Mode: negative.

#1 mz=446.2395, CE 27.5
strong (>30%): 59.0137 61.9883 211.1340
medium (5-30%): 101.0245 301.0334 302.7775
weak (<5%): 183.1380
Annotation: Candidate ion formulas, none certain: C21H36NO9- (score 0.88, explains 78%). Under C21H36NO9-: assigned ions: 211.1340 C12H19O3-, 101.0245 C4H5O3-, 59.0137 C2H3O2-.

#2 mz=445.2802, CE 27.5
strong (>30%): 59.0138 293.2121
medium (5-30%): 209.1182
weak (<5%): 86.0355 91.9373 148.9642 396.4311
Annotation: Candidate ion formulas, none certain: C23H41O8- (score 0.75, explains 71%). Under C23H41O8-: fragments: 293.2121 C18H29O3-, 209.1182 C12H17O3-, 59.0138 C2H3O2-.

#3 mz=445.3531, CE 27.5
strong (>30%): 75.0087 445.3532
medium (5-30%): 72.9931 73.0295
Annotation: Candidate ion formulas, none certain: C25H49O6- (score 0.89, explains 74%). If right, neutral C25H50O6, [M-H]-. Under C25H49O6-: peaks explained: 75.0087 C2H3O3-, 73.0295 C3H5O2-, 72.9931 C2HO3-.

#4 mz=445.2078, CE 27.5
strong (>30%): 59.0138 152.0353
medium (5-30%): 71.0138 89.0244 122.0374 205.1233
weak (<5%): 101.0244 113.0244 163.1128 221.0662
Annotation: Composition C21H33O10-; not identified further. Much of the strong signal is not assigned to this ion.

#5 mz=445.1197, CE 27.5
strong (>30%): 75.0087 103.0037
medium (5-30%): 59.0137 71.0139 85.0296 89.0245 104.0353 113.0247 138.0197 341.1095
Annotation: Candidate ion formulas, none certain: C28H17N2O4- (score 0.76, explains 97%). If right, neutral C28H18N2O4, [M-H]-. Under C28H17N2O4-: fragments: 341.1095 C25H13N2-, 138.0197 C6H4NO3-, 113.0247 C5H5O3-, 103.0037 C3H3O4-, 85.0296 C4H5O2-, 75.0087 C2H3O3-, 71.0139 C3H3O2-, 59.0137 C2H3O2-.

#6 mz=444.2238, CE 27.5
strong (>30%): 61.9883
weak (<5%): 59.0138 [C2H3O2-] 209.1178
Annotation: Best ion formula, uncertain: C21H34NO9-.

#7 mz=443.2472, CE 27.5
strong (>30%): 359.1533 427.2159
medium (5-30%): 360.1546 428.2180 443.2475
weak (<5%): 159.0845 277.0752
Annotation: Candidate ion formulas, none certain: C23H39O6S- (score 0.85, explains 67%); C26H36ClN2O2- (score 0.14, explains 61%). If right, neutral C23H40O6S, [M-H]-. Under C23H39O6S-: fragment formulas: 427.2159 C22H35O6S-, 359.1533 C17H27O6S-, 159.0845 C8H15OS-.

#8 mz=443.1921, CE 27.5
strong (>30%): 281.1394 [C15H21O5- (C6H10O5 lost)]
medium (5-30%): 59.0138 [C2H3O2-] 71.0138 [C3H3O2-] 83.0503 [C5H7O-] 87.0088 [C3H3O3-] 123.0818 [C8H11O-] 171.1181 [C13H15-] 237.1493 [C14H21O3-] 282.1430 443.1917 [C21H31O10- (precursor)]
Annotation: Likely CC(C=CC1(O)C2(C)COC1(C)CC(O)C2)=CC(=O)OC1OC(CO)C(O)C(O)C1O or a close isomer (C21H32O10, [M-H]-). Likely class: Prenol lipids.
Structure candidates for C21H32O10 [M-H]-, most likely first: CC(C=CC1(O)C2(C)COC1(C)CC(O)C2)=CC(=O)OC1OC(CO)C(O)C(O)C1O (33%) | dihydrophaseic acid 4-O-glucoside, CC(C=CC1(O)C2(C)COC1(C)CC(OC1OC(CO)C(O)C(O)C1O)C2)=CC(=O)O (4%) | not listed (63%)

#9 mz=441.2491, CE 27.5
strong (>30%): 59.0138 [C2H3O2-] 289.1812 [C18H25O3- (C5H12O5 lost)]
medium (5-30%): 125.0248 [C6H5O3-] 169.0147 [C7H5O5-] 195.1389 [C12H19O2-] 290.1843 307.1899
weak (<5%): 61.9882 195.8149 212.1417
Annotation: Best ion formula, uncertain: C23H37O8-.

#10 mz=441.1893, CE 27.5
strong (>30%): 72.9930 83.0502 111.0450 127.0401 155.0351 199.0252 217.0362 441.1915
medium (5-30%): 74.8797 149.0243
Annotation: Candidate ion formulas, none certain: C18H34O10P- (score 0.63, explains 95%). If right, neutral C18H35O10P, [M-H]-. Under C18H34O10P-: peaks explained: 217.0362 C8H9O7-, 199.0252 C8H7O6-, 155.0351 C7H7O4-, 149.0243 C8H5O3-, 127.0401 C6H7O3-, 111.0450 C6H7O2-, 83.0502 C5H7O-, 72.9930 C2HO3-.

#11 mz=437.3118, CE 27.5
strong (>30%): 59.0138 [C2H3O2-] 377.2906 [C20H41O6- (C2H4O2 lost)]
medium (5-30%): 73.0297 [C3H5O2-] 378.2940
weak (<5%): 57.0344 [C3H5O-] 71.0138 125.0243 [C6H5O3-] 151.0037
Annotation: Best ion formula, uncertain: C22H45O8-.

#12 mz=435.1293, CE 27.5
strong (>30%): 125.0244 [C6H5O3-] 137.0244 [C7H5O3-]
medium (5-30%): 83.0138 [C4H3O2-] 109.0295 [C6H5O2-] 123.0453 [C7H7O2-] 150.0321 [C8H6O3-•] 151.0401 [C8H7O3-] 289.0716 [C15H13O6- (C6H10O4 lost)] 435.1295 [C21H23O10- (precursor)]
weak (<5%): 271.0605
Annotation: Tentatively epicatechin-3-O-rhamnoside, CC1OC(OC2Cc3c(O)cc(O)cc3OC2c2ccc(O)c(O)c2)C(O)C(O)C1O or a related isomer (C21H24O10, [M-H]-). Likely class: Flavonoids.
Structure candidates for C21H24O10 [M-H]-, most likely first: epicatechin-3-O-rhamnoside, CC1OC(OC2Cc3c(O)cc(O)cc3OC2c2ccc(O)c(O)c2)C(O)C(O)C1O (39%) | not listed (61%)

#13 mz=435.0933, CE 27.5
strong (>30%): 151.0037 285.0404 [C15H9O6- (C5H10O5 lost)]
medium (5-30%): 65.0033 [C4HO-] 107.0139 125.0245 [C6H5O3-] 150.0322 [C8H6O3-•] 151.0400 [C8H7O3-] 152.0115 [C7H4O4-•] 178.9985 435.0930 [C20H19O11- (precursor)]
Annotation: Tentatively Taxifolin 3-arabinoside, O=C1c2c(O)cc(O)cc2OC(c2ccc(O)c(O)c2)C1OC1OC(CO)C(O)C1O or a related isomer (C20H20O11, [M-H]-). Likely class: Flavonoids.
Structure candidates for C20H20O11 [M-H]-, most likely first: taxifolin 3-O-xylopyranoside, O=C1c2c(O)cc(O)cc2OC(c2ccc(O)c(O)c2)C1OC1OCC(O)C(O)C1O (13%) | Taxifolin 3-arabinoside, O=C1c2c(O)cc(O)cc2OC(c2ccc(O)c(O)c2)C1OC1OC(CO)C(O)C1O (10%) | not listed (77%)

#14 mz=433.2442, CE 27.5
strong (>30%): 59.0138 [C2H3O2-] 301.0350
medium (5-30%): 71.0138 [C3H3O2-] 89.0245 [C3H5O3-] 151.0038 255.0299 271.0248 300.0274
weak (<5%): 101.0242 [C4H5O3-] 243.0293
Annotation: Best ion formula, uncertain: C21H37O9-.

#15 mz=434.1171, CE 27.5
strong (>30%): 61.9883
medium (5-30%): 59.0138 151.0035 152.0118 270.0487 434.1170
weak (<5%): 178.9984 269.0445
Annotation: By mass alone: 59.0138 C2H3O2-.

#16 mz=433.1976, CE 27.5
strong (>30%): 122.0613 [C7H8NO-] 124.0769 [C7H10NO-] 148.0405 [C8H6NO2-] 273.1244 [C15H17N2O3- (C7H12O4 lost)] 291.1349 [C15H19N2O4- (C7H10O3 lost)] 335.1247 [C16H19N2O6- (C6H10O lost)]
medium (5-30%): 150.0561 [C8H8NO2-] 166.0508 [C8H8NO3-] 317.1139 [C16H17N2O5- (C6H12O2 lost)] 433.1981 [C22H29N2O7- (precursor)]
Annotation: Likely formula C22H30N2O7 ([M-H]-, ion C22H29N2O7-).

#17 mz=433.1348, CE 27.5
strong (>30%): 71.0138 [C3H3O2-] 123.0089 124.0166 [C6H4O3-•] 139.0401 [C7H7O3-] 161.0455 [C6H9O5-] 301.0927 [C13H17O8- (C5H8O4 lost)] 433.1350 [C18H25O12- (precursor)]
medium (5-30%): 101.0244 [C4H5O3-] 113.0245 [C5H5O3-] 138.0322 [C7H6O3-•]
Annotation: Tentatively COc1cc(OC2OC(CO)C(O)C(O)C2OC2OCC(O)(CO)C2O)ccc1O or a related isomer (C18H26O12, [M-H]-).
Structure candidates for C18H26O12 [M-H]-, most likely first: COc1cc(OC2OC(CO)C(O)C(O)C2OC2OCC(O)(CO)C2O)ccc1O (20%) | not listed (80%)

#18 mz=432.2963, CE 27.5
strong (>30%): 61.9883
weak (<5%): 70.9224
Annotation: Candidate ion formulas, none certain: C22H42NO7- (score 0.61, explains 61%).

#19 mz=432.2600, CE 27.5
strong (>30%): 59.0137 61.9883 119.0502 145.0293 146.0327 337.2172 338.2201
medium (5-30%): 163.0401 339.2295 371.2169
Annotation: By mass alone: 59.0137 C2H3O2-.

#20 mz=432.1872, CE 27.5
strong (>30%): 61.9883
medium (5-30%): 59.0138 [C2H3O2-]
Annotation: Best ion formula, uncertain: C19H30NO10-.

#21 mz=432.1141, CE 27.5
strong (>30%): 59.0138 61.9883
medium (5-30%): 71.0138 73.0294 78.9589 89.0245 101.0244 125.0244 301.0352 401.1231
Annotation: By mass alone: 125.0244 C6H5O3-, 101.0244 C4H5O3-, 89.0245 C3H5O3-, 73.0294 C3H5O2-, 71.0138 C3H3O2-, 59.0138 C2H3O2-.

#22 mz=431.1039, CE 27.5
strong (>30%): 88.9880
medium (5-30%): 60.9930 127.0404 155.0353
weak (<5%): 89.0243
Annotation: By mass alone: 155.0353 C7H7O4-, 127.0404 C6H7O3-. Candidate ion formulas, none certain: C19H19N4O6S- (score 0.14, explains 90%).

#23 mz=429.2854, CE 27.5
strong (>30%): 59.0138 [C2H3O2-]
medium (5-30%): 295.2277 [C18H31O3- (C5H10O4 lost)]
Annotation: Likely formula C23H42O7 ([M-H]-, ion C23H41O7-). Likely class: Fatty Acyls.

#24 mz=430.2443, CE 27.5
strong (>30%): 59.0138 [C2H3O2-] 61.9882
medium (5-30%): 60.0171 66.0501 68.9691 195.1350 236.9860 270.0752 [C12H14O7-•] 359.2940
Annotation: Best ion formula, uncertain: C21H36NO8-.

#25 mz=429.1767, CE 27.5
strong (>30%): 59.0138 [C2H3O2-] 71.0138 [C3H3O2-] 73.0294 [C3H5O2-] 89.0244 [C3H5O3-] 101.0244 [C4H5O3-] 163.0612 [C6H11O5-] 205.0716 [C8H13O6-]
medium (5-30%): 85.0295 [C4H5O2-] 103.0401 [C4H7O3-] 143.0350 [C6H7O4-]
Annotation: Likely 2-Phenylethyl D-rutinoside, CC1OC(OCC2OC(OCCc3ccccc3)C(O)C(O)C2O)C(O)C(O)C1O or a close isomer (C20H30O10, [M-H]-). Likely class: Organooxygen compounds.
Structure candidates for C20H30O10 [M-H]-, most likely first: 2-Phenylethyl D-rutinoside, CC1OC(OCC2OC(OCCc3ccccc3)C(O)C(O)C2O)C(O)C(O)C1O (36%) | not listed (64%)

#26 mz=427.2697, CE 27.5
strong (>30%): 59.0138 [C2H3O2-]
medium (5-30%): 293.2112
Annotation: Best ion formula, uncertain: C23H39O7-.

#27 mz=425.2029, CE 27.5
strong (>30%): 59.0138 [C2H3O2-] 71.0138 [C3H3O2-] 75.0087 [C2H3O3-] 85.0295 [C4H5O2-] 113.0246 [C5H5O3-] 231.0509 [C9H11O7- (C9H22O4 lost)]
medium (5-30%): 101.0245 [C4H5O3-] 109.0295 [C6H5O2-] 185.0455 [C8H9O5-] 365.1819 [C16H29O9- (C2H4O2 lost)]
Annotation: Best ion formula, uncertain: C18H33O11-.

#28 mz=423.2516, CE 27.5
strong (>30%): 255.2328 [C16H31O2- (C4H9O5P lost)]
medium (5-30%): 78.9590 [O3P-] 110.9853 [CH4O4P-] 167.0114 [C4H8O5P-] 256.2362 423.2511 [C20H40O7P- (precursor)]
Annotation: Tentatively CCCCCCCCCCCCCCCC(=O)OCC(O)COP(=O)(O)OC or a related isomer (C20H41O7P, [M-H]-). Likely class: Glycerophospholipids.
Structure candidates for C20H41O7P [M-H]-, most likely first: CCCCCCCCCCCCCCCC(=O)OCC(O)COP(=O)(O)OC (56%) | CCCCCCCCCCCCCCCC(=O)OC(CO)COP(=O)(O)OC (in silico) (4%) | (2-methoxy-3-phosphonooxypropyl) hexadecanoate, CCCCCCCCCCCCCCCC(=O)OCC(COP(=O)(O)O)OC (4%) | not listed (36%)

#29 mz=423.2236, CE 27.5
strong (>30%): 59.0138 [C2H3O2-] 71.0138 [C3H3O2-] 73.0294 [C3H5O2-] 85.0295 [C4H5O2-] 101.0244 [C4H5O3-] 291.1812 [C14H27O6- (C5H8O4 lost)] 423.2233 [C19H35O10- (precursor)]
medium (5-30%): 99.0088 [C4H3O3-] 113.0244 [C5H5O3-] 161.0454 [C6H9O5-]
Annotation: Tentatively CCCCCCCCOC1OC(COC2OCC(O)C(O)C2O)C(O)C(O)C1O or a related isomer (C19H36O10, [M-H]-). Likely class: Fatty Acyls.

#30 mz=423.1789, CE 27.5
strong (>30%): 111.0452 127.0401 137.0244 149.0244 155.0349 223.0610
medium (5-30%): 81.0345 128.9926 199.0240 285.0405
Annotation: By mass alone: 127.0401 C6H7O3-, 111.0452 C6H7O2-, 81.0345 C5H5O-.

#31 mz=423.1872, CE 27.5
strong (>30%): 59.0138 [C2H3O2-] 87.0451 [C4H7O2-] 111.0452 [C6H7O2-] 127.0402 [C6H7O3-] 155.0350 [C7H7O4-] 199.0248 [C8H7O6-] 201.1132 [C10H17O4-]
medium (5-30%): 81.0346 [C5H5O-] 96.9695 149.0243 [C8H5O3-]
Annotation: Best ion formula, uncertain: C18H31O11-.
Structure candidates for C18H32O11 [M-H]-, most likely first: OCC1OC(OC2C(CO)OC(OC3CCCCC3)C(O)C2O)C(O)C(O)C1O (10%) | OCC1OC(OC2C(OC3CCCCC3)OC(CO)C(O)C2O)C(O)C(O)C1O (3%) | not listed (87%)

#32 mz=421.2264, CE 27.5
strong (>30%): 80.9652 [HO3S-]
medium (5-30%): 421.2263 [C20H37O7S- (precursor)]
Annotation: Tentatively Docusate, CCCCC(CC)COC(=O)CC(C(=O)OCC(CC)CCCC)S(=O)(=O)O or a related isomer (C20H38O7S, [M-H]-).
Structure candidates for C20H38O7S [M-H]-, most likely first: Docusate, CCCCC(CC)COC(=O)CC(C(=O)OCC(CC)CCCC)S(=O)(=O)O (48%) | 1,4-dioctoxy-1,4-dioxobutane-2-sulfonic acid, CCCCCCCCOC(=O)CC(C(=O)OCCCCCCCC)S(=O)(=O)O (11%) | CCC(C)CCC(C)OC(=O)CC(C(=O)OC(C)CCC(C)CC)S(=O)(=O)O (3%) | 1,4-di(octan-3-yloxy)-1,4-dioxobutane-2-sulfonic acid, CCCCCC(CC)OC(=O)CC(C(=O)OC(CC)CCCCC)S(=O)(=O)O (3%) | not listed (35%)

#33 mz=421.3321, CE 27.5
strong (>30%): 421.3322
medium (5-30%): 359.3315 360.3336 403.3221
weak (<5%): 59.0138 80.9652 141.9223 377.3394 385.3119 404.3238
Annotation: Losses from the precursor: H2O to 403.3221, 2 H2O to 385.3119. Candidate ion formulas, none certain: C26H45O4- (score 0.95, explains 49%). If right, neutral C26H46O4, [M-H]-. Under C26H45O4-: fragment formulas: 403.3221 C26H43O3-, 385.3119 C26H41O2-, 359.3315 C25H43O-, 59.0138 C2H3O2-.

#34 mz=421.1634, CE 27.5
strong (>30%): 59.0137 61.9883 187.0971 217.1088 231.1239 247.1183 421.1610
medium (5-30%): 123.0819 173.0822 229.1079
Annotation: By mass alone: 173.0822 C8H13O4-, 123.0819 C8H11O-, 59.0137 C2H3O2-.

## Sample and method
Study organism: Saraca dives
Acquired on: Q Exactive
Title: Reference metabolome of Saraca dives, several tissues, redundant spectra removed
